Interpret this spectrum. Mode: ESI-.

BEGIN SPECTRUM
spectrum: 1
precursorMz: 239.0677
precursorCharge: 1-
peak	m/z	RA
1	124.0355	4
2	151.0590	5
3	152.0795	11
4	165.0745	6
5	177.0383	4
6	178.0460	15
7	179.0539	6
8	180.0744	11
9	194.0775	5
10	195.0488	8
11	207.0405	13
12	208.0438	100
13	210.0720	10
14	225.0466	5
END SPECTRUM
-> C10H11N2O5-; most likely C10H12N2O5 as [M-H]-. No structure assigned. Much of the strong signal is not assigned to this ion. Retention time: 521 s. CE 35.

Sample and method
Organism or sample type: Homo sapiens
Mass spectrometer: Thermo Orbitrap Fusion Lumos Tribrid
This injection: material: pre-infusion CD19 CAR-T cells; method: reversed-phase negative mode; clinical group: leukemia; sample source: CAR-T cells; outcome: Short term responders
Title: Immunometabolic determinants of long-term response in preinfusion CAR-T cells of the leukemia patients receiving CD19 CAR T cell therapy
